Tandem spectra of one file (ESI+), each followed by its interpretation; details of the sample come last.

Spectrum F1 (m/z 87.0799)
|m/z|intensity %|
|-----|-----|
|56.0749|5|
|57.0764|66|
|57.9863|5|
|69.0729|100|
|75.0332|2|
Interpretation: Best ion formula, uncertain: C5H11O+. A better scan would help confirm this. It comes off at 711 s.

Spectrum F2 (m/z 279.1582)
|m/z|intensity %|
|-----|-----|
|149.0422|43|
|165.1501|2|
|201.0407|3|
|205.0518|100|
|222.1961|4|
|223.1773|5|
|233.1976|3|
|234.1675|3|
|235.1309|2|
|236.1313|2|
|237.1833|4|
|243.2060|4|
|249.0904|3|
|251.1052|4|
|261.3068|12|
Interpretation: Best ion formula, uncertain: C16H23O4+. A better scan would help confirm this. Much of the strong signal is not assigned to this ion. It comes off at 722 s.

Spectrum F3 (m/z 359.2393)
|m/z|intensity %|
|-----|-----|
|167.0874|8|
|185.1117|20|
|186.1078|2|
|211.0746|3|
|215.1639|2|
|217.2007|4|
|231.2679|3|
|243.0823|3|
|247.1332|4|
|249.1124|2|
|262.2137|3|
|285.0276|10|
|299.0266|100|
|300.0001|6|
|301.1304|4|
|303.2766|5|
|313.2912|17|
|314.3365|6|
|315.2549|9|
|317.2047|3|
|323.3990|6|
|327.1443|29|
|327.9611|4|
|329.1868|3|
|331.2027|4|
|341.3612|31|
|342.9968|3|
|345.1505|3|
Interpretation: Reads as siloxane background ion. A better scan would help confirm this. It comes off at 712 s.

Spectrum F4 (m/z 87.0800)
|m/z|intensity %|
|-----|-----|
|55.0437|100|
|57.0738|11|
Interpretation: Composition C5H11O+; not identified further. A better scan would help confirm this. Much of the strong signal is not assigned to this ion. It comes off at 720 s.

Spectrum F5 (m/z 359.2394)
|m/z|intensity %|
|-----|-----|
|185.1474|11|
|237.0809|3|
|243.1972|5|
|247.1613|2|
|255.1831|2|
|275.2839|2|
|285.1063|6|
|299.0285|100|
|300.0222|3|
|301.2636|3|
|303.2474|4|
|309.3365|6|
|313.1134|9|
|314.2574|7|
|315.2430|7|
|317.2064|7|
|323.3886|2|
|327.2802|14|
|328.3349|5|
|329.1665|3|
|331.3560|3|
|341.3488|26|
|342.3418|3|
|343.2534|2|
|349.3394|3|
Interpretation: Reads as siloxane background ion. A better scan would help confirm this. It comes off at 715 s.

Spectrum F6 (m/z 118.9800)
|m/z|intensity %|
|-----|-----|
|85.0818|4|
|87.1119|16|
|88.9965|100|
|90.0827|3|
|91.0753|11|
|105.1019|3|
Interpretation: Reads as inorganic or metal-containing ion. A better scan would help confirm this. It comes off at 720 s.

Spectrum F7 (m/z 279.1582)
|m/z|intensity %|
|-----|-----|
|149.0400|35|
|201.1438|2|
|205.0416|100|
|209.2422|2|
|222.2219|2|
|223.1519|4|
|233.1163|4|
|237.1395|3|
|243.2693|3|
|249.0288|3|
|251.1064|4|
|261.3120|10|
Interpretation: Composition C16H23O4+; not identified further. A better scan would help confirm this. Much of the strong signal is not assigned to this ion. It comes off at 721 s.

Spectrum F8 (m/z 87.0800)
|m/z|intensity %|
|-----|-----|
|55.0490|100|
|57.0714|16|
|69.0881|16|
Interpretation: Best ion formula, uncertain: C5H11O+. A better scan would help confirm this. Much of the strong signal is not assigned to this ion. It comes off at 718 s.

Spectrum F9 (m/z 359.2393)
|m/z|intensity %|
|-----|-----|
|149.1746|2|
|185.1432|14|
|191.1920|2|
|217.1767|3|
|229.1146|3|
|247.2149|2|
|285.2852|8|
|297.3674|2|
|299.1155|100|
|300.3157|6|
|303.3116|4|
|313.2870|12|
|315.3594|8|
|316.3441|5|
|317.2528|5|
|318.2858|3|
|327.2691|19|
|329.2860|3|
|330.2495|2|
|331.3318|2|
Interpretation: Reads as siloxane background ion. A better scan would help confirm this. It comes off at 714 s.

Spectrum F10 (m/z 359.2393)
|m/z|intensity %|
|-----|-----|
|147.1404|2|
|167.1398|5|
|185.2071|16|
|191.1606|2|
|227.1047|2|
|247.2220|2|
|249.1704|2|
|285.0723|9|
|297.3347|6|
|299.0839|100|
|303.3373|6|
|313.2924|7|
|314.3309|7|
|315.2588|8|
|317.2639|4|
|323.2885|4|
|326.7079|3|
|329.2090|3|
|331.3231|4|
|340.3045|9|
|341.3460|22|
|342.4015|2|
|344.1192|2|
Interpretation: Reads as siloxane background ion. A better scan would help confirm this. It comes off at 713 s.

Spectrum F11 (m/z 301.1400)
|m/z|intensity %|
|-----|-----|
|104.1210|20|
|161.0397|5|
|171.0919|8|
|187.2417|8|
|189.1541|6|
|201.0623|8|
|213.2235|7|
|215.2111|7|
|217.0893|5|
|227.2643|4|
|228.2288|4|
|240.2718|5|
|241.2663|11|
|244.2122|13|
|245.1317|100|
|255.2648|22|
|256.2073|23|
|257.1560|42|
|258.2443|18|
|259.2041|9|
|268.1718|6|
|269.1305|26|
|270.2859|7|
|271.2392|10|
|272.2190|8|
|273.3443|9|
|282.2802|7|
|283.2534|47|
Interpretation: Best ion formula, uncertain: C16H22NaO4+. This ion alone may not settle the call. Much of the strong signal is not assigned to this ion. It comes off at 716 s.

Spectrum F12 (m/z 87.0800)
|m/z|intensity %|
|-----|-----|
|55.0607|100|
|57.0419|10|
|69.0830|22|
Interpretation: Composition C5H11O+; not identified further. A better scan would help confirm this. Much of the strong signal is not assigned to this ion. It comes off at 715 s.

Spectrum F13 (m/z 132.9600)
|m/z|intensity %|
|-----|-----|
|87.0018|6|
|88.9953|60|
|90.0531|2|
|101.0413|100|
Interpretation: Reads as inorganic or metal-containing ion. A better scan would help confirm this. It comes off at 710 s.

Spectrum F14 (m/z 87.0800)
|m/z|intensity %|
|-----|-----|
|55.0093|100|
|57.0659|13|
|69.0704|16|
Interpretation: Precursor loses H2O to 69.0704. Composition C5H11O+; not identified further. A better scan would help confirm this. Much of the strong signal is not assigned to this ion. It comes off at 721 s.

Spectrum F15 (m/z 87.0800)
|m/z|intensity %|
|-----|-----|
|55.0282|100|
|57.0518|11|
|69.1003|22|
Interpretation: Composition C5H11O+; not identified further. A better scan would help confirm this. Much of the strong signal is not assigned to this ion. It comes off at 713 s.

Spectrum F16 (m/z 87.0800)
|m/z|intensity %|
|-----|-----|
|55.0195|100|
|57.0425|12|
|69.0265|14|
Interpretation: Best ion formula, uncertain: C5H11O+. A better scan would help confirm this. Much of the strong signal is not assigned to this ion. It comes off at 719 s.

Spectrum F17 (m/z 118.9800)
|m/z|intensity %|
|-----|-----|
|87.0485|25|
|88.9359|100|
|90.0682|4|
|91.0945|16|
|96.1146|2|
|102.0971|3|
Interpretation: Reads as inorganic or metal-containing ion. A better scan would help confirm this. It comes off at 722 s.

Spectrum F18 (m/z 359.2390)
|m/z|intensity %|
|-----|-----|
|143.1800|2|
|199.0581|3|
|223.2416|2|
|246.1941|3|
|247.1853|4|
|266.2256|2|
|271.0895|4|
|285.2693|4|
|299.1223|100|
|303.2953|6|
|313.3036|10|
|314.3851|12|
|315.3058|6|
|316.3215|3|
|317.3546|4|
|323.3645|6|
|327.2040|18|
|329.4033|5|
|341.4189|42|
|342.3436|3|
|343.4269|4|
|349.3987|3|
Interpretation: Reads as siloxane background ion. A better scan would help confirm this. It comes off at 711 s.

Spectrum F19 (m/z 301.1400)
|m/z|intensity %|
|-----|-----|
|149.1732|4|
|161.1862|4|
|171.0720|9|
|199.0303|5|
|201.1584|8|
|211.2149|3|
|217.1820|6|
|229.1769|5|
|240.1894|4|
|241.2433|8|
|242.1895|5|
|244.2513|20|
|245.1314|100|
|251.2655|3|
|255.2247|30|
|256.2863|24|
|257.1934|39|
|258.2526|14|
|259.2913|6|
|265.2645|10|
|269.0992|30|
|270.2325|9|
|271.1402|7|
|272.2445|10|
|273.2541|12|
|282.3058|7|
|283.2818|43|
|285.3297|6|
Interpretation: Composition C16H22NaO4+; not identified further. This ion alone may not settle the call. Much of the strong signal is not assigned to this ion. It comes off at 718 s.

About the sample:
Source: Homo sapiens
Mass spectrometer: LTQ Orbitrap Velos (Thermo Scientific)
Study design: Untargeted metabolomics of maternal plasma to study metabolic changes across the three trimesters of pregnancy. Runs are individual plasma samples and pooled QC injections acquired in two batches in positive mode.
Run details: material: maternal plasma
Project: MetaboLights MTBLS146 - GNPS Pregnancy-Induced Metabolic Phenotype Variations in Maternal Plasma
